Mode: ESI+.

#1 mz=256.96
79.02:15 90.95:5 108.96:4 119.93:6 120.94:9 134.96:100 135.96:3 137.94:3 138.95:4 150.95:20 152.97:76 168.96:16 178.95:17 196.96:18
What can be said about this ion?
Reads as inorganic or metal-containing ion. Elutes at 1.1 min.

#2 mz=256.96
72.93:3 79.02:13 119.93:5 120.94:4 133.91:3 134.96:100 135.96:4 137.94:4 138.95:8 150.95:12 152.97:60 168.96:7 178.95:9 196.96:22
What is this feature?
Reads as inorganic or metal-containing ion. Elutes at 1.2 min.

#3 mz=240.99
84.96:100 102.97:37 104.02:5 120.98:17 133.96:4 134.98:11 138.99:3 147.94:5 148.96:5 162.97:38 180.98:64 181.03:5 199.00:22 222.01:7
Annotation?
Reads as inorganic or metal-containing ion. Elutes at 1.2 min.

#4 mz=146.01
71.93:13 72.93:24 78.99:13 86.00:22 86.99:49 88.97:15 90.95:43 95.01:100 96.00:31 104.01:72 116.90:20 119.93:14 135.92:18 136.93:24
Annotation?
Reads as inorganic or metal-containing ion. A better scan would help confirm this. Elutes at 1.2 min.

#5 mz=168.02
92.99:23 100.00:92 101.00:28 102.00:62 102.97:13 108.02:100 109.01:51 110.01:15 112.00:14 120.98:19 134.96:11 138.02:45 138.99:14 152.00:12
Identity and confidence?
Reads as magnesium adduct ion (MgC5H8N2OS+). Elutes at 1.2 min.

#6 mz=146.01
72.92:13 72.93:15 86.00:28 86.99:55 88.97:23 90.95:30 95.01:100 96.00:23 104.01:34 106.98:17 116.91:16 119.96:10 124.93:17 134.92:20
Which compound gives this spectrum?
Reads as inorganic or metal-containing ion. A better scan would help confirm this. Elutes at 1.2 min.

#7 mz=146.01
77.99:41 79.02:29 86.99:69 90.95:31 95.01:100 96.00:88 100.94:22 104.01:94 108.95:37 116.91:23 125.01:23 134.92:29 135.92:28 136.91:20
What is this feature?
Reads as inorganic or metal-containing ion. A better scan would help confirm this. Elutes at 1.3 min.

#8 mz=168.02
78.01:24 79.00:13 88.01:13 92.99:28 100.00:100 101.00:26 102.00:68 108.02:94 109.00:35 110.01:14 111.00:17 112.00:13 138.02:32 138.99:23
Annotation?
Reads as magnesium adduct ion (MgC5H8N2OS+). Elutes at 1.3 min.

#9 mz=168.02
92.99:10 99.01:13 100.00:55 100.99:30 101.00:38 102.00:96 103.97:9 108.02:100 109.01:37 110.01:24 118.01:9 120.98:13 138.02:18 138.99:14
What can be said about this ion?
Reads as magnesium adduct ion (MgC5H8N2OS+). Elutes at 1.3 min.

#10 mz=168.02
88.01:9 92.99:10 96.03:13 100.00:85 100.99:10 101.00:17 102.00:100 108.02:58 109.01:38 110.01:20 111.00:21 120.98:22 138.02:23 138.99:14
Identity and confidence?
Reads as magnesium adduct ion (MgC5H8N2OS+). Elutes at 1.3 min.

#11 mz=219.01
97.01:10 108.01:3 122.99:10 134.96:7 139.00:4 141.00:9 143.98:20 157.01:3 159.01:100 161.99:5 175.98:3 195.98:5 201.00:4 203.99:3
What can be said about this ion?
Reads as inorganic or metal-containing ion. A better scan would help confirm this. Elutes at 1.3 min.

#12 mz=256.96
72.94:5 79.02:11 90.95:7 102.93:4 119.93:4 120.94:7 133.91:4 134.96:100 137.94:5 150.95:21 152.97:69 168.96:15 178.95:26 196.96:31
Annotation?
Reads as inorganic or metal-containing ion. Elutes at 1.4 min.

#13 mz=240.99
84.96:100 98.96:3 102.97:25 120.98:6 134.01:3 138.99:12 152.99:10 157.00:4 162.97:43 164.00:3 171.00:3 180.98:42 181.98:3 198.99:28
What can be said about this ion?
Reads as inorganic or metal-containing ion. Elutes at 1.4 min.

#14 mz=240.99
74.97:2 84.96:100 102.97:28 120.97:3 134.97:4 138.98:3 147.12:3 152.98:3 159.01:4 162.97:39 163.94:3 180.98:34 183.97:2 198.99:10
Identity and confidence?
Reads as inorganic or metal-containing ion. Elutes at 1.4 min.

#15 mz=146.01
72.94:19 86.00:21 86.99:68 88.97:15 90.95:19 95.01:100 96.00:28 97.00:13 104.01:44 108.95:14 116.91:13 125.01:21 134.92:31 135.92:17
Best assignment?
Reads as inorganic or metal-containing ion. A better scan would help confirm this. Elutes at 1.5 min.

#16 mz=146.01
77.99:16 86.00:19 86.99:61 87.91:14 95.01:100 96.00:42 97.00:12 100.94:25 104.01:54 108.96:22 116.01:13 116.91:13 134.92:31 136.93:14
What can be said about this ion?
Reads as inorganic or metal-containing ion. A better scan would help confirm this. Elutes at 1.5 min.

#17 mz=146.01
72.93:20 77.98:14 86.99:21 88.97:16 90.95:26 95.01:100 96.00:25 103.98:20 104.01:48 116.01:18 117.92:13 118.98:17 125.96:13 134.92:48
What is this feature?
Reads as inorganic or metal-containing ion. A better scan would help confirm this. Elutes at 1.5 min.

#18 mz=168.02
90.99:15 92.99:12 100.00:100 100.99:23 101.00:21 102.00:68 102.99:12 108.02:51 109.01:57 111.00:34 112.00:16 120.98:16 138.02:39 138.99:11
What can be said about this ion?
Reads as magnesium adduct ion (MgC5H8N2OS+). Elutes at 1.5 min.

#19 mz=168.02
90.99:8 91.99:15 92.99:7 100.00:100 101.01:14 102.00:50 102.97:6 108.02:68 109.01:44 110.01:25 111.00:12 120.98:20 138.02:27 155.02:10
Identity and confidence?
Reads as magnesium adduct ion (MgC5H8N2OS+). Elutes at 1.6 min.

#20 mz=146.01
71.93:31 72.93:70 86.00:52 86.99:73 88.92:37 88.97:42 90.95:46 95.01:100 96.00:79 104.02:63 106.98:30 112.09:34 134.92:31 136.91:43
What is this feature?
Reads as inorganic or metal-containing ion. A better scan would help confirm this. Elutes at 1.6 min.

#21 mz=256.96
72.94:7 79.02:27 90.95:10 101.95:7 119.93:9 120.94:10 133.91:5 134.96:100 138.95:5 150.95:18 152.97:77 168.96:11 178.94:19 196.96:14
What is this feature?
Reads as inorganic or metal-containing ion. Elutes at 1.6 min.

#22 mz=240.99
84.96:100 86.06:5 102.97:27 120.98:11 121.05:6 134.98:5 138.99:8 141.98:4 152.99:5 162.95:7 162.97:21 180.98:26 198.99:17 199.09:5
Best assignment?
Reads as inorganic or metal-containing ion. Elutes at 1.6 min.

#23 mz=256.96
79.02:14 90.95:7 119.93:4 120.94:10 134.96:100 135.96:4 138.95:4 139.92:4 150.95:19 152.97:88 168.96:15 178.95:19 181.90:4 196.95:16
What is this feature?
Reads as inorganic or metal-containing ion. Elutes at 1.7 min.

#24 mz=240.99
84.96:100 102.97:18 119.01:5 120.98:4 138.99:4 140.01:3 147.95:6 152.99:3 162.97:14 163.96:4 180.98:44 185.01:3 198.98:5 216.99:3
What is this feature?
Reads as inorganic or metal-containing ion. Elutes at 1.7 min.

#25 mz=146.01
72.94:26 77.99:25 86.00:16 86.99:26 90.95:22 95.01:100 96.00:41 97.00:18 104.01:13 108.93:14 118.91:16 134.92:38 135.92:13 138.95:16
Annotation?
Reads as inorganic or metal-containing ion. A better scan would help confirm this. Elutes at 1.8 min.

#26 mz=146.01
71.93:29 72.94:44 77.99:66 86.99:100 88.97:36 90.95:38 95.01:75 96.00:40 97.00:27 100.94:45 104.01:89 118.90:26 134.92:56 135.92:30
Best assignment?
Reads as inorganic or metal-containing ion. A better scan would help confirm this. Elutes at 1.8 min.

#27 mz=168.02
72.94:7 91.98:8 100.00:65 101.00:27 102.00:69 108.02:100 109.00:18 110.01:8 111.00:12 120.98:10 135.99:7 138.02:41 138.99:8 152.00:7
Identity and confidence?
Reads as magnesium adduct ion (MgC5H8N2OS+). Elutes at 1.8 min.

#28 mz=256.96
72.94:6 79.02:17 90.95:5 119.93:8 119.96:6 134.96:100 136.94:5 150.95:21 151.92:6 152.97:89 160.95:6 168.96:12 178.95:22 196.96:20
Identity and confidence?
Reads as inorganic or metal-containing ion. Elutes at 1.9 min.

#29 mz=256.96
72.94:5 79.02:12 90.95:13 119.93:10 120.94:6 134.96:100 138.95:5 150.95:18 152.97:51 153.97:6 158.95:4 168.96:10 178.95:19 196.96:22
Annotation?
Reads as inorganic or metal-containing ion. Elutes at 1.9 min.

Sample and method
Acquired on: Maxis II HD Bruker q-TOF
Study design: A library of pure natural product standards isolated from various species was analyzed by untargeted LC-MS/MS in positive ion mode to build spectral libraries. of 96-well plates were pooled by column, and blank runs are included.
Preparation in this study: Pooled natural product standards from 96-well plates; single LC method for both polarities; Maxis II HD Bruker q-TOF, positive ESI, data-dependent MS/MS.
Run details: run type: standard
Title: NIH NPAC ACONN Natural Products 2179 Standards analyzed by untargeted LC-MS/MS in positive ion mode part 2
